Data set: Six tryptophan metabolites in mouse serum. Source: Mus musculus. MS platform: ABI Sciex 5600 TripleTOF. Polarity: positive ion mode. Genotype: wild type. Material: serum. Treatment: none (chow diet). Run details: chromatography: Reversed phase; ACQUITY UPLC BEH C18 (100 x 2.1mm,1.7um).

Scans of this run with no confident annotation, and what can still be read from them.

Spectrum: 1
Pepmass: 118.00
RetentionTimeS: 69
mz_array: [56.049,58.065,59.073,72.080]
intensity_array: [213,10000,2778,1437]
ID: Likely inorganic or metal-containing ion. A better scan would help confirm this. Confidence 0.78.

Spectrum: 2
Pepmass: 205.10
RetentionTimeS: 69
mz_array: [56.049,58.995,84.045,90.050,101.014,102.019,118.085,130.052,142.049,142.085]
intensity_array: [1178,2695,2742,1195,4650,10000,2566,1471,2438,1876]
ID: Likely inorganic or metal-containing ion. A better scan would help confirm this. Confidence 0.78.

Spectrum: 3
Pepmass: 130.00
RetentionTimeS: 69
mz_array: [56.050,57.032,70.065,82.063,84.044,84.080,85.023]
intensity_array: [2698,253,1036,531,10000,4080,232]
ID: Likely inorganic or metal-containing ion. A better scan would help confirm this. Confidence 0.78.

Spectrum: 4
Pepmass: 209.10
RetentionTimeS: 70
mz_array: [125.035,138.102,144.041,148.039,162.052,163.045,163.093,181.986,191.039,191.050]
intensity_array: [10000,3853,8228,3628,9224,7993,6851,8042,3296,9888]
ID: Likely inorganic or metal-containing ion. A better scan would help confirm this. Confidence 0.78.

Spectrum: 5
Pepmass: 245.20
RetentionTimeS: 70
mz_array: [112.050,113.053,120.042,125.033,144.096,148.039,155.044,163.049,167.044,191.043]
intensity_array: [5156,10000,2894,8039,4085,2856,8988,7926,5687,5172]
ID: Likely inorganic or metal-containing ion. A better scan would help confirm this. Confidence 0.78.

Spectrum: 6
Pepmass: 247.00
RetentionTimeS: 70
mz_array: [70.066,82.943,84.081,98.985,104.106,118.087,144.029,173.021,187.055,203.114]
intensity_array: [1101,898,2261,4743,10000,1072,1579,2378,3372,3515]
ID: Likely inorganic or metal-containing ion. A better scan would help confirm this. Confidence 0.78.

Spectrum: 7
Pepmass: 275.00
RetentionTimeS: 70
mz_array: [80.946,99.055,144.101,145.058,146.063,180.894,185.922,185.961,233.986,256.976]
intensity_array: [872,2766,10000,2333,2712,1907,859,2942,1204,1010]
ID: Likely inorganic or metal-containing ion. A better scan would help confirm this. Confidence 0.78.

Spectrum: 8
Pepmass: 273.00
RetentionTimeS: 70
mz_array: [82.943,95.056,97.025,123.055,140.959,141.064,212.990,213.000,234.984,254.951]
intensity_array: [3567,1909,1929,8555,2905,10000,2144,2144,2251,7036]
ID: Likely inorganic or metal-containing ion. A better scan would help confirm this. Confidence 0.78.

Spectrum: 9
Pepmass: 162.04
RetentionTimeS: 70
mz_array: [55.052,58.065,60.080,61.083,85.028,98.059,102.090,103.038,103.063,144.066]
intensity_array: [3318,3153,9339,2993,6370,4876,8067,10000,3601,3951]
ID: Low-mass fragments fit 85.028 C4H5O2+, 58.065 C3H8N+.

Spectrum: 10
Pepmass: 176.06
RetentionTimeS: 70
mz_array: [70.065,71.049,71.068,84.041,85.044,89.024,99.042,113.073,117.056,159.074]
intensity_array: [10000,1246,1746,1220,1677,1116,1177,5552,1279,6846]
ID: Likely inorganic or metal-containing ion. A better scan would help confirm this. Confidence 0.78.

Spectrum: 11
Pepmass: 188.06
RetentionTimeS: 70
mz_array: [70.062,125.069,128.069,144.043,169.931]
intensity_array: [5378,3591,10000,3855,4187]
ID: Likely inorganic or metal-containing ion. A better scan would help confirm this. Confidence 0.78.

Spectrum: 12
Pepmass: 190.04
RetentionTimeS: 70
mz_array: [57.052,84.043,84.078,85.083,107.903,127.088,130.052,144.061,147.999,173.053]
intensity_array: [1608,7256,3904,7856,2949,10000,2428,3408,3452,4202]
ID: Likely inorganic or metal-containing ion. A better scan would help confirm this. Confidence 0.78.

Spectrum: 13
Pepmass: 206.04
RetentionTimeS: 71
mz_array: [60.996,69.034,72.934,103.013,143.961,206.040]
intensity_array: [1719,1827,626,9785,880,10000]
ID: Likely inorganic or metal-containing ion. A better scan would help confirm this. Confidence 0.78.

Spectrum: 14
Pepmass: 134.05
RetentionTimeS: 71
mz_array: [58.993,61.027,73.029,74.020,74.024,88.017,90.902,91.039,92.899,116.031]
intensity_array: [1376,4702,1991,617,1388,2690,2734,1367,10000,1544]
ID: Likely inorganic or metal-containing ion. A better scan would help confirm this. Confidence 0.78.

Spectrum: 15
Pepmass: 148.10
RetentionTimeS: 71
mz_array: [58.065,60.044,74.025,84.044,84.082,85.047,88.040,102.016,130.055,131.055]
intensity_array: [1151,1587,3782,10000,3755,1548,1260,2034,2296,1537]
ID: Likely inorganic or metal-containing ion. A better scan would help confirm this. Confidence 0.78. The spectrum may be mixed.

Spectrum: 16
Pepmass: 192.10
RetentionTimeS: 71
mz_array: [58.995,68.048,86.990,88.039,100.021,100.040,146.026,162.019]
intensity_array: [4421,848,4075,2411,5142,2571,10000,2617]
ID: Likely inorganic or metal-containing ion. A better scan would help confirm this. Confidence 0.78.

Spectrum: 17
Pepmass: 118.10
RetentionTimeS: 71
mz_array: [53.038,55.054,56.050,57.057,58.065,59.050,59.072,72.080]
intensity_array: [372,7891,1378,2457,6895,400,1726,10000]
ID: Unknown.

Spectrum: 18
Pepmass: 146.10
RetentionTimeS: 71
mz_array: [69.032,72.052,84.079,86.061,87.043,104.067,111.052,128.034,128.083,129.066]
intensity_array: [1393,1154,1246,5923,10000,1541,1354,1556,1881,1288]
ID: Likely inorganic or metal-containing ion. A better scan would help confirm this. Confidence 0.78.

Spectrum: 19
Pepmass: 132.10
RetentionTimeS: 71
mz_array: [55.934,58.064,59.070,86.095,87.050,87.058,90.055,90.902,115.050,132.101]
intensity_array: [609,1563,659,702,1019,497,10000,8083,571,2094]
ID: Low-mass fragments fit 90.055 C3H8NO2+. The spectrum may be mixed.

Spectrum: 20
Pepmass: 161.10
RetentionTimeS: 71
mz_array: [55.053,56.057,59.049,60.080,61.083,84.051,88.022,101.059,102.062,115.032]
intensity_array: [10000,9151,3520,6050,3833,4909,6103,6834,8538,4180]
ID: Likely inorganic or metal-containing ion. A better scan would help confirm this. Confidence 0.78. The spectrum may be mixed.

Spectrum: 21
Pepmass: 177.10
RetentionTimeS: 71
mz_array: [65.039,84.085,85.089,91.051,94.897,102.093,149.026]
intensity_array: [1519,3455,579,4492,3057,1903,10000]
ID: Likely inorganic or metal-containing ion. A better scan would help confirm this. Confidence 0.78.

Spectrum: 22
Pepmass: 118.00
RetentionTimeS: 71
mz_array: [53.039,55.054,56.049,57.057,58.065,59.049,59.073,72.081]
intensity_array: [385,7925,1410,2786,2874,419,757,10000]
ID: Likely inorganic or metal-containing ion. A better scan would help confirm this. Confidence 0.78.

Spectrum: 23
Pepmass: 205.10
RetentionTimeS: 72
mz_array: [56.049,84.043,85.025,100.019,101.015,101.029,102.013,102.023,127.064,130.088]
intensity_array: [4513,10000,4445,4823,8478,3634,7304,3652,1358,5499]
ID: Likely inorganic or metal-containing ion. A better scan would help confirm this. Confidence 0.78.

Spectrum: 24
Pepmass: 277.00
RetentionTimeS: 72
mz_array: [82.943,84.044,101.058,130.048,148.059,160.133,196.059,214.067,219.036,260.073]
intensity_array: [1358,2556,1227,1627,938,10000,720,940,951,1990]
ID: Likely inorganic or metal-containing ion. A better scan would help confirm this. Confidence 0.78.

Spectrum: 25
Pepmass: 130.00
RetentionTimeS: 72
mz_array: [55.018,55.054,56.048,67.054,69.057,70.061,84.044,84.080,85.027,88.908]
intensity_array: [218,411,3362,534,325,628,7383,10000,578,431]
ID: Likely inorganic or metal-containing ion. A better scan would help confirm this. Confidence 0.78.

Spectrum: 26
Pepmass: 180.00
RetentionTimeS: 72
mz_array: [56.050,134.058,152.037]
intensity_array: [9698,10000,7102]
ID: Likely inorganic or metal-containing ion. A better scan would help confirm this. Confidence 0.78.

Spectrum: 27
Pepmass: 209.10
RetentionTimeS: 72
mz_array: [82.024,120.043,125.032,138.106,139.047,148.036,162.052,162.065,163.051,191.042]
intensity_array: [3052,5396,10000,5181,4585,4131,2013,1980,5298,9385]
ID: Likely inorganic or metal-containing ion. A better scan would help confirm this. Confidence 0.78. The spectrum may be mixed.

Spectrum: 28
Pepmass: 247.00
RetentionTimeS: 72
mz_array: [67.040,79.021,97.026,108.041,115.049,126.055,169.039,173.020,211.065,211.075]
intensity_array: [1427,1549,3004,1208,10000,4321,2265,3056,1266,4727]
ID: Likely inorganic or metal-containing ion. A better scan would help confirm this. Confidence 0.78.

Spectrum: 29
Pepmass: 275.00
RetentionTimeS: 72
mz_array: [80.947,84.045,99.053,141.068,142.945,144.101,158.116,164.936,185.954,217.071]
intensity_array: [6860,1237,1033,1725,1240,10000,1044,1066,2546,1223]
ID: Likely inorganic or metal-containing ion. A better scan would help confirm this. Confidence 0.78.

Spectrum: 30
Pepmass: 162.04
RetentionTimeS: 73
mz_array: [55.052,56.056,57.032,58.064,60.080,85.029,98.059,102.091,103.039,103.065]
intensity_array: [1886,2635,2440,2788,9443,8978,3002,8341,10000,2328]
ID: Low-mass fragments fit 103.039 C4H7O3+, 85.029 C4H5O2+.
